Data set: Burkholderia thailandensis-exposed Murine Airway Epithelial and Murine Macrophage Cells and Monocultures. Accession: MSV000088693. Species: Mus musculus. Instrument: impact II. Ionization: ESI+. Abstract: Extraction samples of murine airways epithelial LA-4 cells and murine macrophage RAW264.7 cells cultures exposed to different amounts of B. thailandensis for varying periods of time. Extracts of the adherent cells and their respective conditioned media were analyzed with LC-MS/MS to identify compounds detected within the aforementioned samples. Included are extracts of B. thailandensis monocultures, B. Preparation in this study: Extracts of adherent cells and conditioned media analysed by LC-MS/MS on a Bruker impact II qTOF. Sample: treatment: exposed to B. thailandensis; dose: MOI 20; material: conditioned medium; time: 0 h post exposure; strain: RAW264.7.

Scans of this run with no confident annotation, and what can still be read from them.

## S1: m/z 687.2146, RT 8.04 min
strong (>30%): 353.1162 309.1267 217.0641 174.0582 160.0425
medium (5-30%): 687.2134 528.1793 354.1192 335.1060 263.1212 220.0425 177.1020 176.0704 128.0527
[M+H]+ of C32H38N4O9S2; a weak lead is CC1(C)SC(C(NC(=O)Cc2ccccc2)C(=O)N2C(C(NC(=O)Cc3ccccc3)C(=O)O)SC(C)(C)C2C(=O)O)NC1C(=O)O or something close to it.
Ranked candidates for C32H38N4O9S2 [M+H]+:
0.50 CC1(C)SC(C(NC(=O)Cc2ccccc2)C(=O)N2C(C(NC(=O)Cc3ccccc3)C(=O)O)SC(C)(C)C2C(=O)O)NC1C(=O)O
0.50 something else
Peak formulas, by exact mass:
687.2134: C32H39N4O9S2+ precursor
528.1793: C26H30N3O7S+ (C6H9NO2S lost)
263.1212: C14H19N2OS+
220.0425: C11H10NO2S+
177.1020: C10H13N2O+
176.0704: C10H10NO2+
174.0582: C7H12NO2S+
160.0425: C6H10NO2S+
128.0527: C6H10NS+

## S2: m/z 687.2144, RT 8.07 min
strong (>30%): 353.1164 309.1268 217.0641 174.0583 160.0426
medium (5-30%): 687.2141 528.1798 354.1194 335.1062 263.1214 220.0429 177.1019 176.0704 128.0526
[M+H]+ of C32H38N4O9S2; a weak lead is CC1(C)SC(C(NC(=O)Cc2ccccc2)C(=O)N2C(C(NC(=O)Cc3ccccc3)C(=O)O)SC(C)(C)C2C(=O)O)NC1C(=O)O or something close to it.
Ranked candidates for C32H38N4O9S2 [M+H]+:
0.50 CC1(C)SC(C(NC(=O)Cc2ccccc2)C(=O)N2C(C(NC(=O)Cc3ccccc3)C(=O)O)SC(C)(C)C2C(=O)O)NC1C(=O)O
0.50 something else
Peak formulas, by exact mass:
687.2141: C32H39N4O9S2+ precursor
528.1798: C26H30N3O7S+ (C6H9NO2S lost)
263.1214: C14H19N2OS+
220.0429: C11H10NO2S+
177.1019: C10H13N2O+
176.0704: C10H10NO2+
174.0583: C7H12NO2S+
160.0426: C6H10NO2S+
128.0526: C6H10NS+

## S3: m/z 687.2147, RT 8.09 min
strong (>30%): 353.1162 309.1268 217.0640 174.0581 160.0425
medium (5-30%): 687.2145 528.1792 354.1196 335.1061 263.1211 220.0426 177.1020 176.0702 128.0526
[M+H]+ of C32H38N4O9S2; a weak lead is CC1(C)SC(C(NC(=O)Cc2ccccc2)C(=O)N2C(C(NC(=O)Cc3ccccc3)C(=O)O)SC(C)(C)C2C(=O)O)NC1C(=O)O or something close to it.
Ranked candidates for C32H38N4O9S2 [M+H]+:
0.50 CC1(C)SC(C(NC(=O)Cc2ccccc2)C(=O)N2C(C(NC(=O)Cc3ccccc3)C(=O)O)SC(C)(C)C2C(=O)O)NC1C(=O)O
0.50 something else
Peak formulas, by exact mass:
687.2145: C32H39N4O9S2+ precursor
528.1792: C26H30N3O7S+ (C6H9NO2S lost)
263.1211: C14H19N2OS+
220.0426: C11H10NO2S+
177.1020: C10H13N2O+
176.0702: C10H10NO2+
174.0581: C7H12NO2S+
160.0425: C6H10NO2S+
128.0526: C6H10NS+

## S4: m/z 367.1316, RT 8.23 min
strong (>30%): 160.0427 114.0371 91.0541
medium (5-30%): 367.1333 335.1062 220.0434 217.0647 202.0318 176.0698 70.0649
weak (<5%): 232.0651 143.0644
[M+H]+ of C17H22N2O5S; best candidate, uncertain: COC(=O)C(NC(=O)Cc1ccccc1)C1NC(C(=O)O)C(C)(C)S1. Likely class: Carboxylic acids and derivatives.
Ranked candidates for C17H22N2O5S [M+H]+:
0.68 COC(=O)C(NC(=O)Cc1ccccc1)C1NC(C(=O)O)C(C)(C)S1
0.32 something else
Peak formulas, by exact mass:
367.1333: C17H23N2O5S+ precursor
335.1062: C16H19N2O4S+ (CH4O lost)
220.0434: C11H10NO2S+ (C6H13NO3 lost)
202.0318: C11H8NOS+ (C6H15NO4 lost)
176.0698: C10H10NO2+ (C7H13NO3S lost)
160.0427: C6H10NO2S+
114.0371: C5H8NS+
91.0541: C7H7+
70.0649: C4H8N+

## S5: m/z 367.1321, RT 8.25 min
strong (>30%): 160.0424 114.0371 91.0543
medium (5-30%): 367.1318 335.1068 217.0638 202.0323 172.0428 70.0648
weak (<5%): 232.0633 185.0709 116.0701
[M+H]+ of C17H22N2O5S; best candidate, uncertain: COC(=O)C(NC(=O)Cc1ccccc1)C1NC(C(=O)O)C(C)(C)S1. Likely class: Carboxylic acids and derivatives.
Ranked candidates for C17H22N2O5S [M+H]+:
0.67 COC(=O)C(NC(=O)Cc1ccccc1)C1NC(C(=O)O)C(C)(C)S1
0.33 something else
Peak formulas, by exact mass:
367.1318: C17H23N2O5S+ precursor
335.1068: C16H19N2O4S+ (CH4O lost)
202.0323: C11H8NOS+ (C6H15NO4 lost)
185.0709: C11H9N2O+ (C6H14O4S lost)
172.0428: C7H10NO2S+ (C10H13NO3 lost)
160.0424: C6H10NO2S+
116.0701: C5H10NO2+
114.0371: C5H8NS+
91.0543: C7H7+
70.0648: C4H8N+

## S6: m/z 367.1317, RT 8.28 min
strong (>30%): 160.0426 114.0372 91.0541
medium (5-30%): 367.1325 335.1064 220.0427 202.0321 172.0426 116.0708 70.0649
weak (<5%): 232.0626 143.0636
[M+H]+ of C17H22N2O5S; best candidate, uncertain: COC(=O)C(NC(=O)Cc1ccccc1)C1NC(C(=O)O)C(C)(C)S1. Likely class: Carboxylic acids and derivatives.
Ranked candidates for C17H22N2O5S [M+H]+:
0.68 COC(=O)C(NC(=O)Cc1ccccc1)C1NC(C(=O)O)C(C)(C)S1
0.32 something else
Peak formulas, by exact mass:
367.1325: C17H23N2O5S+ precursor
335.1064: C16H19N2O4S+ (CH4O lost)
220.0427: C11H10NO2S+ (C6H13NO3 lost)
202.0321: C11H8NOS+ (C6H15NO4 lost)
172.0426: C7H10NO2S+ (C10H13NO3 lost)
160.0426: C6H10NO2S+
143.0636: C6H11N2S+
116.0708: C5H10NO2+
114.0372: C5H8NS+
91.0541: C7H7+
70.0649: C4H8N+

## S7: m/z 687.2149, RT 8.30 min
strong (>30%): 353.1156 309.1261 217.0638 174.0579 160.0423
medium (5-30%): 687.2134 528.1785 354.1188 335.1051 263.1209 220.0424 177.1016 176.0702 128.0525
[M+H]+ of C32H38N4O9S2; a weak lead is CC1(C)SC(C(NC(=O)Cc2ccccc2)C(=O)N2C(C(NC(=O)Cc3ccccc3)C(=O)O)SC(C)(C)C2C(=O)O)NC1C(=O)O or something close to it.
Ranked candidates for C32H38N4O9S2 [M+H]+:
0.50 CC1(C)SC(C(NC(=O)Cc2ccccc2)C(=O)N2C(C(NC(=O)Cc3ccccc3)C(=O)O)SC(C)(C)C2C(=O)O)NC1C(=O)O
0.50 something else
Peak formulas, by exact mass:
687.2134: C32H39N4O9S2+ precursor
263.1209: C14H19N2OS+
220.0424: C11H10NO2S+
177.1016: C10H13N2O+
176.0702: C10H10NO2+
174.0579: C7H12NO2S+
160.0423: C6H10NO2S+
128.0525: C6H10NS+

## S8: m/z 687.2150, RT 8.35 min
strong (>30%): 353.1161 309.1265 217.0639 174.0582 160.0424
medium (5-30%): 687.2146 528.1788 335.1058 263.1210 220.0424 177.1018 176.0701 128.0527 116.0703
[M+H]+ of C32H38N4O9S2; a weak lead is CC1(C)SC(C(NC(=O)Cc2ccccc2)C(=O)N2C(C(NC(=O)Cc3ccccc3)C(=O)O)SC(C)(C)C2C(=O)O)NC1C(=O)O or something close to it.
Ranked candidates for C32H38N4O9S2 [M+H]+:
0.51 CC1(C)SC(C(NC(=O)Cc2ccccc2)C(=O)N2C(C(NC(=O)Cc3ccccc3)C(=O)O)SC(C)(C)C2C(=O)O)NC1C(=O)O
0.49 something else
Peak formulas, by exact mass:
687.2146: C32H39N4O9S2+ precursor
263.1210: C14H19N2OS+
220.0424: C11H10NO2S+
177.1018: C10H13N2O+
176.0701: C10H10NO2+
174.0582: C7H12NO2S+
160.0424: C6H10NO2S+
128.0527: C6H10NS+
116.0703: C5H10NO2+

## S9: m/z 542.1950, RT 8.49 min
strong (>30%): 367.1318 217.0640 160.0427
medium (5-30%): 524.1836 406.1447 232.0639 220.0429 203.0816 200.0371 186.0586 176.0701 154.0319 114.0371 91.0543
Neutral losses: H2O to 524.1836. Small ions: 91.0543 C7H7+. Tentative formulas, best first: C27H32N3O7S+ 0.45. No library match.

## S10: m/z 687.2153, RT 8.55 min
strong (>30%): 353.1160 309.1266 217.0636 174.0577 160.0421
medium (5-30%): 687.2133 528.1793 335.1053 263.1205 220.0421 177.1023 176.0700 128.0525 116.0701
[M+H]+ of C32H38N4O9S2; a weak lead is CC1(C)SC(C(NC(=O)Cc2ccccc2)C(=O)N2C(C(NC(=O)Cc3ccccc3)C(=O)O)SC(C)(C)C2C(=O)O)NC1C(=O)O or something close to it.
Ranked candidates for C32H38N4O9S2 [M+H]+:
0.51 CC1(C)SC(C(NC(=O)Cc2ccccc2)C(=O)N2C(C(NC(=O)Cc3ccccc3)C(=O)O)SC(C)(C)C2C(=O)O)NC1C(=O)O
0.49 something else
Peak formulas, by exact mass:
687.2133: C32H39N4O9S2+ precursor
528.1793: C26H30N3O7S+ (C6H9NO2S lost)
263.1205: C14H19N2OS+
220.0421: C11H10NO2S+
177.1023: C10H13N2O+
176.0700: C10H10NO2+
174.0577: C7H12NO2S+
160.0421: C6H10NO2S+
128.0525: C6H10NS+
116.0701: C5H10NO2+

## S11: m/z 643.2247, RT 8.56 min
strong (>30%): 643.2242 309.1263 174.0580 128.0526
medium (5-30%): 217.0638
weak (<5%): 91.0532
Ion formula probably C31H39N4O7S2+. This scan alone may not settle the call.
Peak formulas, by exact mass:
643.2242: C31H39N4O7S2+ precursor
174.0580: C7H12NO2S+
128.0526: C6H10NS+
91.0532: C7H7+

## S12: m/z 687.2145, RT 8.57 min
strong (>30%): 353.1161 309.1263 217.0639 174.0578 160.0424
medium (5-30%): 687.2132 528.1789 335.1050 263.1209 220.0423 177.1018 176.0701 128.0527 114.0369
[M+H]+ of C32H38N4O9S2; a weak lead is CC1(C)SC(C(NC(=O)Cc2ccccc2)C(=O)N2C(C(NC(=O)Cc3ccccc3)C(=O)O)SC(C)(C)C2C(=O)O)NC1C(=O)O or something close to it.
Ranked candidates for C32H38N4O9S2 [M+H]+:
0.51 CC1(C)SC(C(NC(=O)Cc2ccccc2)C(=O)N2C(C(NC(=O)Cc3ccccc3)C(=O)O)SC(C)(C)C2C(=O)O)NC1C(=O)O
0.49 something else
Peak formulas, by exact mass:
687.2132: C32H39N4O9S2+ precursor
263.1209: C14H19N2OS+
220.0423: C11H10NO2S+
177.1018: C10H13N2O+
176.0701: C10H10NO2+
174.0578: C7H12NO2S+
160.0424: C6H10NO2S+
128.0527: C6H10NS+
114.0369: C5H8NS+

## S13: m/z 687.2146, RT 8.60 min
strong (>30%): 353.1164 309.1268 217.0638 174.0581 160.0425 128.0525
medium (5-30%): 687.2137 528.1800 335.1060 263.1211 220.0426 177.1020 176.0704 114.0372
[M+H]+ of C32H38N4O9S2; a weak lead is CC1(C)SC(C(NC(=O)Cc2ccccc2)C(=O)N2C(C(NC(=O)Cc3ccccc3)C(=O)O)SC(C)(C)C2C(=O)O)NC1C(=O)O or something close to it.
Ranked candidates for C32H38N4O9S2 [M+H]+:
0.51 CC1(C)SC(C(NC(=O)Cc2ccccc2)C(=O)N2C(C(NC(=O)Cc3ccccc3)C(=O)O)SC(C)(C)C2C(=O)O)NC1C(=O)O
0.49 something else
Peak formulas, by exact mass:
687.2137: C32H39N4O9S2+ precursor
263.1211: C14H19N2OS+
220.0426: C11H10NO2S+
177.1020: C10H13N2O+
176.0704: C10H10NO2+
174.0581: C7H12NO2S+
160.0425: C6H10NO2S+
128.0525: C6H10NS+
114.0372: C5H8NS+

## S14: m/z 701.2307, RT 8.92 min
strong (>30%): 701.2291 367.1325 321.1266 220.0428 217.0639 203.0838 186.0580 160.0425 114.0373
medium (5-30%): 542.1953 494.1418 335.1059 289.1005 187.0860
Ion formula probably C33H41N4O9S2+.
Peak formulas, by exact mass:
701.2291: C33H41N4O9S2+ precursor
542.1953: C27H32N3O7S+ (C6H9NO2S lost)
220.0428: C11H10NO2S+
203.0838: C8H15N2O2S+
187.0860: C11H11N2O+
186.0580: C8H12NO2S+
160.0425: C6H10NO2S+
114.0373: C5H8NS+

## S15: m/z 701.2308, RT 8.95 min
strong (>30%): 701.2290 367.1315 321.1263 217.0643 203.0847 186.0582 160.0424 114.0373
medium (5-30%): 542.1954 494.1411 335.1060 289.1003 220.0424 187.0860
Ion formula probably C33H41N4O9S2+.
Peak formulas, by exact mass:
701.2290: C33H41N4O9S2+ precursor
542.1954: C27H32N3O7S+ (C6H9NO2S lost)
220.0424: C11H10NO2S+
187.0860: C11H11N2O+
186.0582: C8H12NO2S+
160.0424: C6H10NO2S+
114.0373: C5H8NS+

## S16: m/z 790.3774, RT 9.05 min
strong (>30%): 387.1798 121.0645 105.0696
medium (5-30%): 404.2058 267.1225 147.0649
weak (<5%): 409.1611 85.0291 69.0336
Ion formula probably C44H56NO12+. This ion alone may not settle the call.
Peak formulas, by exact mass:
404.2058: C22H30NO6+
387.1798: C22H27O6+
267.1225: C14H19O5+
147.0649: C6H11O4+
121.0645: C8H9O+
105.0696: C8H9+

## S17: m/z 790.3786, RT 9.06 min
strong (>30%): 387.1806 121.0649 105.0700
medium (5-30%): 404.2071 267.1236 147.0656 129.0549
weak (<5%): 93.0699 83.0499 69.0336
[2M+NH4]+ of C22H26O6; best candidate, uncertain: Cc1ccc(C2OC3COC(c4ccc(C)cc4)OC3C(C(O)CO)O2)cc1. This ion alone may not settle the call.
Peak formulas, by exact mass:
404.2071: C22H30NO6+
387.1806: C22H27O6+
147.0656: C6H11O4+
129.0549: C6H9O3+
121.0649: C8H9O+
105.0700: C8H9+

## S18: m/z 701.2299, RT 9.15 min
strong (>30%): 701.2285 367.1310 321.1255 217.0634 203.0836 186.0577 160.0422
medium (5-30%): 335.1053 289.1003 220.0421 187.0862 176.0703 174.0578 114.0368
Ion formula probably C33H41N4O9S2+.
Peak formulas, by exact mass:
701.2285: C33H41N4O9S2+ precursor
220.0421: C11H10NO2S+
187.0862: C11H11N2O+
186.0577: C8H12NO2S+
176.0703: C10H10NO2+
174.0578: C7H12NO2S+
160.0422: C6H10NO2S+
114.0368: C5H8NS+

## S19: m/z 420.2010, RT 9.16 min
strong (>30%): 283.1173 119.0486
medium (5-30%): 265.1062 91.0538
C22H30NO7+; most likely C22H26O7 as [M+NH4]+. No structure assigned.
Peak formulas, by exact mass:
283.1173: C14H19O6+ (C8H11NO lost)
265.1062: C14H17O5+ (C8H13NO2 lost)
119.0486: C8H7O+
91.0538: C7H7+

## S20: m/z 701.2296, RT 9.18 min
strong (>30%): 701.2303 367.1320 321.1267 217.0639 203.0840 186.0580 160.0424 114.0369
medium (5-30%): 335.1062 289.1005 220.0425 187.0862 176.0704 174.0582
Ion formula probably C33H41N4O9S2+.
Peak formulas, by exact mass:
701.2303: C33H41N4O9S2+ precursor
220.0425: C11H10NO2S+
203.0840: C8H15N2O2S+
187.0862: C11H11N2O+
186.0580: C8H12NO2S+
176.0704: C10H10NO2+
174.0582: C7H12NO2S+
160.0424: C6H10NO2S+
114.0369: C5H8NS+

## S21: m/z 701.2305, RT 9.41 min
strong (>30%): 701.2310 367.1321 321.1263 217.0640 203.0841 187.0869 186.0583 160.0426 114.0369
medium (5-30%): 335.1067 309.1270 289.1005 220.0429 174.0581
No formula scored well. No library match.

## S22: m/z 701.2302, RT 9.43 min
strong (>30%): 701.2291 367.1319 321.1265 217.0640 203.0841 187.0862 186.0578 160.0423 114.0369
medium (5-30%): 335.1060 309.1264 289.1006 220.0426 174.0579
No formula scored well. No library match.

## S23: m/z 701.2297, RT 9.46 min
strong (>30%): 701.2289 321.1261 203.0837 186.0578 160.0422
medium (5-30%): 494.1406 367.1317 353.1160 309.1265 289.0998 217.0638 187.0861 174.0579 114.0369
No formula scored well. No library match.

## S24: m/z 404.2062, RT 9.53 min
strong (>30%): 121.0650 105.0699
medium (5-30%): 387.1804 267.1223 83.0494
C22H30NO6+; most likely C22H26O6 as [M+NH4]+. No structure assigned.
Ranked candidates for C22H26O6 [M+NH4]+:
0.14 Cc1ccc(C2OC3COC(c4ccc(C)cc4)OC3C(C(O)CO)O2)cc1
0.86 something else
Peak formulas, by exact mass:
387.1804: C22H27O6+ (NH3 lost)
267.1223: C14H19O5+ (C8H11NO lost)
121.0650: C8H9O+
105.0699: C8H9+
83.0494: C5H7O+

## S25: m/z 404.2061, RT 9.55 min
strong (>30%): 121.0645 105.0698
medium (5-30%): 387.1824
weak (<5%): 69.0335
C22H30NO6+; most likely C22H26O6 as [M+NH4]+. No structure assigned.
Ranked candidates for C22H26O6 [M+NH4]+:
0.14 Cc1ccc(C2OC3COC(c4ccc(C)cc4)OC3C(C(O)CO)O2)cc1
0.86 something else
Peak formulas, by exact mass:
121.0645: C8H9O+
105.0698: C8H9+
69.0335: C4H5O+

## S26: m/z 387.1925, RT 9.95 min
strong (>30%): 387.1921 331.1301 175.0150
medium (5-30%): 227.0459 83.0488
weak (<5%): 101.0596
Ion formula probably C21H27N2O5+. This scan alone may not settle the call.

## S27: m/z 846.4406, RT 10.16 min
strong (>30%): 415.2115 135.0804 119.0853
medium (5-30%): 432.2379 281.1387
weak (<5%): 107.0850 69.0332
Small ions: 135.0804 C9H11O+, 119.0853 C9H11+. No formula scored well. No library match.

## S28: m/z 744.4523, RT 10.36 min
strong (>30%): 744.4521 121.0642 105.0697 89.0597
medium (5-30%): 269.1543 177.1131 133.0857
C38H66NO13+; most likely C38H62O13 as [M+NH4]+. No structure assigned. This scan alone may not settle the call.
Peak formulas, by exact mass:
744.4521: C38H66NO13+ precursor
269.1543: C18H21O2+
133.0857: C6H13O3+
121.0642: C8H9O+
105.0697: C8H9+
89.0597: C4H9O2+

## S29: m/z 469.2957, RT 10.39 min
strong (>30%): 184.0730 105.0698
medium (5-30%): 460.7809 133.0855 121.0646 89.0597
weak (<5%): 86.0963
Small ions: 121.0646 C8H9O+, 105.0698 C8H9+, 89.0597 C4H9O2+. No formula scored well. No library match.
